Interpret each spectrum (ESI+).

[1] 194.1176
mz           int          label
58.066       0.233        C3H8N+
82.934       0.071
135.044      1.000        C8H7O2+ (C3H9N lost)
141.970      0.177
149.060      0.054        C9H9O2+ (C2H7N lost)
156.958      0.047
170.973      0.175
194.117      0.986        C11H16NO2+ precursor
Interpretation: The ion is C11H16NO2+. This scan alone may not settle the call. Confidence 0.96. RT 4.7 min.

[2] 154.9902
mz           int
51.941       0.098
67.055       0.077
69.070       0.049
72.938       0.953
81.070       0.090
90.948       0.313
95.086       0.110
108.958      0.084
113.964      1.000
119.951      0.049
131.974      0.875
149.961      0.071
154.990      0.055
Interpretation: Reads as inorganic or metal-containing ion. Confidence 0.80. RT 4.8 min.

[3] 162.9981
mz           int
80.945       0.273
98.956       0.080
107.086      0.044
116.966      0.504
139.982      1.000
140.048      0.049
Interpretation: Reads as inorganic or metal-containing ion. Confidence 0.80. RT 4.8 min.

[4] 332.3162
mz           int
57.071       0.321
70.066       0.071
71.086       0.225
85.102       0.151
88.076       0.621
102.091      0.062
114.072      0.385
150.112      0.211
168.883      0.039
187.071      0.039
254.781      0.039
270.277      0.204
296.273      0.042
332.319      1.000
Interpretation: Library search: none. No formula scored well. Low-mass fragments fit 150.112 C6H16NO3+, 102.091 C5H12NO+, 88.076 C4H10NO+, 85.102 C6H13+, 71.086 C5H11+, 70.066 C4H8N+. RT 4.9 min.

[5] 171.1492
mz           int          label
55.055       0.119        C4H7+
72.045       0.983        C3H6NO+ (C6H13N lost)
83.086       0.265        C6H11+ (C3H8N2O lost)
89.071       1.000        C3H9N2O+ (C6H10 lost)
100.112      0.044        C6H14N+ (C3H5NO lost)
171.149      0.932        C9H19N2O+ precursor
Interpretation: C9H19N2O+; most likely C9H18N2O as [M+H]+. No structure assigned. Confidence 0.90. RT 5.0 min.
Chance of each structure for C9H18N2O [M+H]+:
3-Cyclohexyl-1,1-dimethylurea, CN(C)C(=O)NC1CCCCC1, p=28%
something else, p=72%

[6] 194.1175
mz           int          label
58.066       0.326        C3H8N+
82.933       0.078
118.954      0.068
135.044      0.843        C8H7O2+ (C3H9N lost)
141.970      0.201
142.978      0.081
149.060      0.127        C9H9O2+ (C2H7N lost)
170.972      0.241
194.117      1.000        C11H16NO2+ precursor
Interpretation: The ion is C11H16NO2+. This scan alone may not settle the call. Confidence 0.98. RT 5.0 min.

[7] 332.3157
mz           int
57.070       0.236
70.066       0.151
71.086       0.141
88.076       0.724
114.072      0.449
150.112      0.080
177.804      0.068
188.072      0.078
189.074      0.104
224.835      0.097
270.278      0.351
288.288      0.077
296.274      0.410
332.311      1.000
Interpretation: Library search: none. No formula scored well. Low-mass fragments fit 88.076 C4H10NO+, 71.086 C5H11+, 70.066 C4H8N+, 57.070 C4H9+. Commonly read as 70.066 (proline immonium), though other structures fit. RT 5.1 min.

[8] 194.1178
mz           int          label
58.063       0.052
58.066       0.337        C3H8N+
107.049      0.071        C7H7O+ (C4H9NO lost)
135.044      0.881        C8H7O2+ (C3H9N lost)
141.970      0.194
149.060      0.067        C9H9O2+ (C2H7N lost)
170.973      0.170
194.117      1.000        C11H16NO2+ precursor
Interpretation: Tentatively (4-carboxyphenyl)methyl-trimethylazanium, C[N+](C)(C)Cc1ccc(C(=O)O)cc1 (C11H16NO2, [M]+). Confidence 0.51. RT 5.1 min.
Chance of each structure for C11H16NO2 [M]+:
(4-carboxyphenyl)methyl-trimethylazanium, C[N+](C)(C)Cc1ccc(C(=O)O)cc1, p=51%
(3-carboxyphenyl)methyl-trimethylazanium, C[N+](C)(C)Cc1cccc(C(=O)O)c1, p=6%
something else, p=43%

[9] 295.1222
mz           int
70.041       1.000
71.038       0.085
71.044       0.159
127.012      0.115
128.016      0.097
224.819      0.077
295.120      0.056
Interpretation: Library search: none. Tentative formulas, best first: C13H19N4O2S+ 0.17. Low-mass fragments fit 70.041 C2H4N3+. RT 5.1 min.

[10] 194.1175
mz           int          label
56.931       0.040
58.066       0.196        C3H8N+
82.933       0.045
135.044      0.905        C8H7O2+ (C3H9N lost)
141.970      0.101
149.059      0.061        C9H9O2+ (C2H7N lost)
170.973      0.164
194.117      1.000        C11H16NO2+ precursor
Interpretation: Tentatively (4-carboxyphenyl)methyl-trimethylazanium, C[N+](C)(C)Cc1ccc(C(=O)O)cc1 (C11H16NO2, [M]+). Confidence 0.55. RT 5.2 min.
Chance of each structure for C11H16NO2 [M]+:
(4-carboxyphenyl)methyl-trimethylazanium, C[N+](C)(C)Cc1ccc(C(=O)O)cc1, p=55%
(3-carboxyphenyl)methyl-trimethylazanium, C[N+](C)(C)Cc1cccc(C(=O)O)c1, p=6%
something else, p=39%

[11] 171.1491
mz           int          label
55.055       0.098        C4H7+
72.045       1.000        C3H6NO+ (C6H13N lost)
83.086       0.250        C6H11+ (C3H8N2O lost)
89.071       0.984        C3H9N2O+ (C6H10 lost)
171.149      0.852        C9H19N2O+ precursor
Interpretation: C9H19N2O+; most likely C9H18N2O as [M+H]+. No structure assigned. Confidence 0.89. RT 5.2 min.
Chance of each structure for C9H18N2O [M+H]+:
3-Cyclohexyl-1,1-dimethylurea, CN(C)C(=O)NC1CCCCC1, p=28%
something else, p=72%

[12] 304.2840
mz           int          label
56.050       0.126        C3H6N+
57.070       0.083        C4H9+
58.066       0.090        C3H8N+
60.045       0.040        C2H6NO+
74.061       0.155        C3H8NO+
80.050       0.058        C5H6N+
88.076       0.200        C4H10NO+
118.086      0.084        C5H12NO2+
122.082      0.142        C4H12NO3+
174.149      0.042        C9H20NO2+
225.285      0.096
256.263      0.708        C16H34NO+ (CH4O2 lost)
304.284      1.000        C17H38NO3+ precursor
Interpretation: [M+H]+ of C17H37NO3; a weak lead is N,N-bis(2-hydroxyethyl)tridecan-1-amine oxide, CCCCCCCCCCCCC[N+]([O-])(CCO)CCO or something close to it. Class: Organonitrogen compounds. Confidence 0.54. RT 5.2 min.
Chance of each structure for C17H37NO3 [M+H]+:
N,N-bis(2-hydroxyethyl)tridecan-1-amine oxide, CCCCCCCCCCCCC[N+]([O-])(CCO)CCO, p=54%
something else, p=46%

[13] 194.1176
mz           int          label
58.066       0.294        C3H8N+
118.954      0.076
135.044      0.837        C8H7O2+ (C3H9N lost)
141.970      0.084
149.060      0.130        C9H9O2+ (C2H7N lost)
170.972      0.162
194.117      1.000        C11H16NO2+ precursor
Interpretation: Tentatively (4-carboxyphenyl)methyl-trimethylazanium, C[N+](C)(C)Cc1ccc(C(=O)O)cc1 (C11H16NO2, [M]+). Confidence 0.55. RT 5.3 min.
Chance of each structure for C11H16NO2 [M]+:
(4-carboxyphenyl)methyl-trimethylazanium, C[N+](C)(C)Cc1ccc(C(=O)O)cc1, p=55%
(3-carboxyphenyl)methyl-trimethylazanium, C[N+](C)(C)Cc1cccc(C(=O)O)c1, p=6%
something else, p=39%

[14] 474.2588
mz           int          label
69.070       0.087        C5H9+
83.086       0.077        C6H11+
95.086       0.066        C7H11+
120.957      0.066
120.966      0.374
195.002      0.138        C3H9NaO6P+
224.845      0.141
311.257      0.562        C19H35O3+
351.250      0.081        C19H36NaO4+
404.465      0.059
413.204      0.216
431.216      1.000        C19H37NaO7P+ (C2H5N lost)
434.472      0.065
Interpretation: A weak lead: LPE 16:1, C21H42NO7P, [M+Na]+. Confidence 0.50. RT 5.4 min.

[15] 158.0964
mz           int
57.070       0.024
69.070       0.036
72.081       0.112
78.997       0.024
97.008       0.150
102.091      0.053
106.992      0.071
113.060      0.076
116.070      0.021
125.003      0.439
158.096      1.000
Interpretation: Ion formula probably C11H12N+. May be an in-source fragment. RT 5.4 min.

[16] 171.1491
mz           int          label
55.055       0.111        C4H7+
72.045       0.978        C3H6NO+ (C6H13N lost)
83.086       0.242        C6H11+ (C3H8N2O lost)
89.071       1.000        C3H9N2O+ (C6H10 lost)
171.149      0.828        C9H19N2O+ precursor
Interpretation: C9H19N2O+; most likely C9H18N2O as [M+H]+. No structure assigned. Confidence 0.90. RT 5.4 min.
Chance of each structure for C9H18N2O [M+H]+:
3-Cyclohexyl-1,1-dimethylurea, CN(C)C(=O)NC1CCCCC1, p=28%
something else, p=72%

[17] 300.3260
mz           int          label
57.071       0.220        C4H9+
62.061       0.250        C2H8NO+
71.086       0.231        C5H11+
74.060       0.043        C3H8NO+
85.101       0.105        C6H13+
86.060       0.086
100.076      0.128
118.123      0.129        C6H16NO+
224.839      0.039
224.861      0.042
226.252      0.040
244.264      0.264        C15H34NO+ (C4H8 lost)
282.278      0.428
300.325      1.000        C19H42NO+ precursor
Interpretation: C19H42NO+; most likely C19H41NO as [M+H]+. No structure assigned. Confidence 0.72. RT 5.4 min.

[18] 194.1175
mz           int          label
58.066       0.231        C3H8N+
135.044      0.847        C8H7O2+ (C3H9N lost)
149.059      0.119        C9H9O2+ (C2H7N lost)
170.974      0.115
194.117      1.000        C11H16NO2+ precursor
Interpretation: Tentatively (4-carboxyphenyl)methyl-trimethylazanium, C[N+](C)(C)Cc1ccc(C(=O)O)cc1 (C11H16NO2, [M]+). Confidence 0.56. RT 5.4 min.
Chance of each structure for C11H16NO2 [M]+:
(4-carboxyphenyl)methyl-trimethylazanium, C[N+](C)(C)Cc1ccc(C(=O)O)cc1, p=56%
(3-carboxyphenyl)methyl-trimethylazanium, C[N+](C)(C)Cc1cccc(C(=O)O)c1, p=6%
something else, p=38%

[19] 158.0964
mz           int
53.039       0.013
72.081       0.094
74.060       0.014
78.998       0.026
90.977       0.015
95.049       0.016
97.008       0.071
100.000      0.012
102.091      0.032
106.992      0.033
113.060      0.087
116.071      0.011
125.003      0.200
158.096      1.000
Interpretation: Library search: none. No formula scored well. RT 5.5 min.

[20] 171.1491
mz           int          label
55.055       0.113        C4H7+
72.045       0.988        C3H6NO+ (C6H13N lost)
83.086       0.238        C6H11+ (C3H8N2O lost)
89.071       1.000        C3H9N2O+ (C6H10 lost)
100.112      0.048        C6H14N+ (C3H5NO lost)
171.149      0.938        C9H19N2O+ precursor
Interpretation: C9H19N2O+; most likely C9H18N2O as [M+H]+. No structure assigned. Confidence 0.90. RT 5.5 min.
Chance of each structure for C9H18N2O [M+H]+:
3-Cyclohexyl-1,1-dimethylurea, CN(C)C(=O)NC1CCCCC1, p=28%
something else, p=72%

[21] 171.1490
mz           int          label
55.055       0.103        C4H7+
69.070       0.045        C5H9+
72.045       0.990        C3H6NO+ (C6H13N lost)
83.086       0.280        C6H11+ (C3H8N2O lost)
89.071       1.000        C3H9N2O+ (C6H10 lost)
100.112      0.047        C6H14N+ (C3H5NO lost)
156.093      0.046
171.149      0.875        C9H19N2O+ precursor
Interpretation: C9H19N2O+; most likely C9H18N2O as [M+H]+. No structure assigned. Confidence 0.90. RT 5.6 min.
Chance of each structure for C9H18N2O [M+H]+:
3-Cyclohexyl-1,1-dimethylurea, CN(C)C(=O)NC1CCCCC1, p=28%
something else, p=72%

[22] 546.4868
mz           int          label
60.045       0.183        C2H6NO+
81.071       0.085        C6H9+
89.914       0.060
95.086       0.119        C7H11+
109.101      0.068        C8H13+
121.101      0.059        C9H13+
133.100      0.053
137.133      0.071        C10H17+
149.133      0.073        C11H17+
224.851      0.117
347.797      0.054
388.403      0.064
528.479      0.343        C35H62NO2+ (H2O lost)
546.487      1.000        C35H64NO3+ precursor
Interpretation: Ion formula probably C35H64NO3+. Confidence 0.61. RT 5.6 min.

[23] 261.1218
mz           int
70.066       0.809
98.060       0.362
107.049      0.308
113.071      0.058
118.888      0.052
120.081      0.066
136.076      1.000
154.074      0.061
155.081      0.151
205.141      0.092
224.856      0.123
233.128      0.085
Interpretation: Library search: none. No formula scored well. Low-mass fragments fit 155.081 C7H11N2O2+, 136.076 C8H10NO+, 120.081 C8H10N+, 113.071 C5H9N2O+, 107.049 C7H7O+, 98.060 C5H8NO+. Commonly read as 136.076 (tyrosine immonium), though other structures fit. RT 5.6 min.

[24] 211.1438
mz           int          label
69.071       0.045        C5H9+
70.066       0.573        C4H8N+
86.097       0.859        C5H12N+
95.086       0.054        C7H11+
98.060       0.273        C5H8NO+
98.984       0.782
109.102      0.041        C8H13+
114.092      0.081        C6H12NO+ (C5H7NO lost)
123.081      0.078        C8H11O+ (C3H8N2O lost)
138.128      0.115        C9H16N+ (C2H3NO2 lost)
153.091      0.070        C9H13O2+ (C2H6N2 lost)
155.154      0.058        C9H19N2+ (C2O2 lost)
183.149      0.196        C10H19N2O+ (CO lost)
211.144      1.000        C11H19N2O2+ precursor
Interpretation: [M+H]+ of C11H18N2O2; a weak lead is Cyclo(proline-leucine), CC(C)CC1NC(=O)C2CCCN2C1=O or something close to it. Confidence 0.58. RT 5.6 min.
Chance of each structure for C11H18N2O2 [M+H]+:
Cyclo(proline-leucine), CC(C)CC1NC(=O)C2CCCN2C1=O, p=38%
CC(C)CC1C(=O)NC2CCCN2C1=O, p=4%
something else, p=58%

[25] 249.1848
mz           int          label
57.071       0.387        C4H9+ (piece *C(C)(C)C)
133.065      0.064        C9H9O+
137.060      0.165        C8H9O2+
193.122      1.000        C12H17O2+ (piece *c1cc(C(C)=O)cc(C(C)(C)C)c1O)
249.185      0.976        C16H25O2+ precursor
Interpretation: [M+H]+ of C16H24O2, probably 3',5'-Bis(tert-butyl)-4'-hydroxyacetophenone, CC(=O)c1cc(C(C)(C)C)c(O)c(C(C)(C)C)c1. Confidence 0.76. RT 5.7 min.
Chance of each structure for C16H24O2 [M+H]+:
3',5'-Bis(tert-butyl)-4'-hydroxyacetophenone, CC(=O)c1cc(C(C)(C)C)c(O)c(C(C)(C)C)c1, p=76%
1-(3,5-ditert-butyl-2-hydroxyphenyl)ethanone, CC(=O)c1cc(C(C)(C)C)cc(C(C)(C)C)c1O, p=3%
7-tert-butyl-2,2,8-trimethyl-3,4-dihydrochromen-6-ol, Cc1c2c(cc(O)c1C(C)(C)C)CCC(C)(C)O2, p=3%
something else, p=18%

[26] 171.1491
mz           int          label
55.055       0.130        C4H7+
69.070       0.049        C5H9+
72.045       0.876        C3H6NO+ (C6H13N lost)
83.086       0.292        C6H11+ (C3H8N2O lost)
89.071       1.000        C3H9N2O+ (C6H10 lost)
100.112      0.055        C6H14N+ (C3H5NO lost)
143.085      0.058
156.093      0.209
171.149      0.860        C9H19N2O+ precursor
Interpretation: C9H19N2O+; most likely C9H18N2O as [M+H]+. No structure assigned. Confidence 0.88. RT 5.7 min.
Chance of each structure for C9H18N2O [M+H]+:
3-Cyclohexyl-1,1-dimethylurea, CN(C)C(=O)NC1CCCCC1, p=27%
something else, p=73%

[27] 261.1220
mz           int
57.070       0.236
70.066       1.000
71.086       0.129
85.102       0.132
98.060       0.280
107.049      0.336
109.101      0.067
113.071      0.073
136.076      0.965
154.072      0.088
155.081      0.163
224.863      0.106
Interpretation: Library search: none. No formula scored well. Low-mass fragments fit 155.081 C7H11N2O2+, 136.076 C8H10NO+, 113.071 C5H9N2O+, 109.101 C8H13+, 107.049 C7H7O+, 98.060 C5H8NO+, 71.086 C5H11+, 57.070 C4H9+. Commonly read as 136.076 (tyrosine immonium), though other structures fit. RT 5.7 min.

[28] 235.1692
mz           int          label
57.071       0.399        C4H9+ (piece *C(C)(C)C)
81.070       0.045        C6H9+
95.086       0.054        C7H11+
109.102      0.055        C8H13+
110.940      0.032
123.972      0.029
141.984      0.030
179.107      0.358        C11H15O2+ (piece *c1cc(C=O)cc(C(C)(C)C)c1O)
218.053      0.079
218.079      0.231
235.169      1.000        C15H23O2+ precursor
Interpretation: [M+H]+ of C15H22O2, probably 3,5-Ditert-butyl-4-hydroxybenzaldehyde, CC(C)(C)c1cc(C=O)cc(C(C)(C)C)c1O. Confidence 0.83. RT 5.8 min.
Chance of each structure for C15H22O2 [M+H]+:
3,5-Ditert-butyl-4-hydroxybenzaldehyde, CC(C)(C)c1cc(C=O)cc(C(C)(C)C)c1O, p=83%
3,5-Di-tert-butylsalicylaldehyde, CC(C)(C)c1cc(C=O)c(O)c(C(C)(C)C)c1, p=6%
something else, p=11%

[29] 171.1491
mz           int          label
55.055       0.124        C4H7+
72.045       0.979        C3H6NO+ (C6H13N lost)
83.086       0.240        C6H11+ (C3H8N2O lost)
89.071       1.000        C3H9N2O+ (C6H10 lost)
100.112      0.084        C6H14N+ (C3H5NO lost)
171.149      0.772        C9H19N2O+ precursor
Interpretation: C9H19N2O+; most likely C9H18N2O as [M+H]+. No structure assigned. Confidence 0.90. RT 5.8 min.
Chance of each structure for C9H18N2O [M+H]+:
3-Cyclohexyl-1,1-dimethylurea, CN(C)C(=O)NC1CCCCC1, p=28%
something else, p=72%

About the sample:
Species: Escherichia coli
Instrument: Q Exactive HF
Preparation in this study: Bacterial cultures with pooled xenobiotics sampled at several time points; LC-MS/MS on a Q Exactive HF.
Sample metadata: method: Q Exactive HF; time: time point 4
Data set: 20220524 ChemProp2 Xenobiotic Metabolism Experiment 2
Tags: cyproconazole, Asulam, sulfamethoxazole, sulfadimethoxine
